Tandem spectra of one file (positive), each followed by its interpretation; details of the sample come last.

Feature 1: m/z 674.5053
{(99.0805 55) C6H11O+ / (101.0961 60) C6H13O+ / (115.0755 131) C6H11O2+ / (117.0911 999) C6H13O2+ / (175.1331 382) C9H19O3+ / (233.1750 127) C12H25O4+ / (291.2169 33)}
Assignment: [M+NH4]+ of C33H68O12, probably PPG (11), CC(O)COC(C)COC(C)COC(C)COC(C)COC(C)COC(C)COC(C)COC(C)COC(C)COC(C)CO. Likely class: Organooxygen compounds. Eluted at 574 s.
Candidates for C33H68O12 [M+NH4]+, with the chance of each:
PPG (11), CC(O)COC(C)COC(C)COC(C)COC(C)COC(C)COC(C)COC(C)COC(C)COC(C)COC(C)CO (0.71)
something else (0.29)

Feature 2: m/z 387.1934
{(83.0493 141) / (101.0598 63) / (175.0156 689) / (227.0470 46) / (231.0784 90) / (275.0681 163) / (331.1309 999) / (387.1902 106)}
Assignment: Ion formula probably C21H27N2O5+. A better scan would help confirm this. Eluted at 575 s.

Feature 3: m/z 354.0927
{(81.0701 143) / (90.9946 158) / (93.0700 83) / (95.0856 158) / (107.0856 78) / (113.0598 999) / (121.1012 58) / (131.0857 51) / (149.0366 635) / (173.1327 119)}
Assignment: Fragments with one fitting formula: 131.0857 C10H11+, 121.1012 C9H13+, 113.0598 C6H9O2+, 107.0856 C8H11+, 95.0856 C7H11+, 93.0700 C7H9+, 81.0701 C6H9+. Tentative formulas, best first: C17H21ClNO3S+, score 0.38. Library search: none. Eluted at 577 s.

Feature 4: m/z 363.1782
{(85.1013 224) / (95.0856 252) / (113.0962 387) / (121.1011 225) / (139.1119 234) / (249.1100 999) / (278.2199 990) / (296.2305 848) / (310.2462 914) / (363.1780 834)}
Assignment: Ion formula C18H28NaO6+; adduct and structure open. A better scan would help confirm this. Eluted at 578 s.

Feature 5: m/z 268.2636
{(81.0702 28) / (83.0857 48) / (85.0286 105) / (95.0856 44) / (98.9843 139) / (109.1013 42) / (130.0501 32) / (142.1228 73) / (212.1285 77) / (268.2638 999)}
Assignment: Ion formula C17H34NO+; adduct and structure open. A better scan would help confirm this. Eluted at 579 s.

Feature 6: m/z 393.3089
{(95.0857 28) C7H11+ / (105.0337 40) C7H5O+ / (105.0700 87) C8H9+ / (107.0854 27) C8H11+ / (109.1013 28) C8H13+ / (126.0527 460) C4H9NNaO2+ / (268.2637 265) C17H34NO+ / (290.2457 463) C17H33NNaO+ / (335.3037 612) C19H40N2NaO+ / (393.3090 999) C21H42N2NaO3+ (precursor)}
Assignment: [M+Na]+ of C21H42N2O3; a weak lead is Myristamidopropyl betaine, CCCCCCCCCCCCCC(=O)NCCC[N+](C)(C)CC(=O)[O-] or something close to it. Likely class: Carboxylic acids and derivatives. Eluted at 579 s.
Candidates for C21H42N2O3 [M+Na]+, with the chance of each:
Myristamidopropyl betaine, CCCCCCCCCCCCCC(=O)NCCC[N+](C)(C)CC(=O)[O-] (0.66)
something else (0.34)

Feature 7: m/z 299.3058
{(95.0856 31) / (109.1012 22) / (268.2638 999) C17H34NO+ / (282.2794 149) C18H36NO+ / (299.3060 320) C18H39N2O+ (precursor)}
Assignment: [M+H]+ of C18H38N2O; a weak lead is N-[3-(methylamino)propyl]tetradecanamide, CCCCCCCCCCCCCC(=O)NCCCNC or something close to it. Eluted at 580 s.
Candidates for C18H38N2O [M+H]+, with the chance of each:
N-[3-(methylamino)propyl]tetradecanamide, CCCCCCCCCCCCCC(=O)NCCCNC (0.66)
something else (0.34)

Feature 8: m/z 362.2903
{(85.1013 407) C6H13+ / (95.0856 276) C7H11+ / (113.0962 561) C7H13O+ / (121.1013 286) C9H13+ / (139.1118 304) C9H15O+ / (185.1176 231) C10H17O3+ / (217.1438 195) C11H21O4+ / (277.2165 999) C18H29O2+ / (295.2272 879) C18H31O3+ / (309.2428 819) C19H33O3+}
Assignment: Tentatively the lipid FA 18:1;O3 methyl ester (C19H36O5, [M+NH4]+). Eluted at 580 s.

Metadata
Source given for the study: environmental samples
Acquired on: Q Exactive
Extract: solid phase extraction (PPL), methanol
Material: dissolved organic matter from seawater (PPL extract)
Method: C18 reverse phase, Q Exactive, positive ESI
Title: Lab ETNP 2017 and 2018
Tags: DOM, marine metabolomes
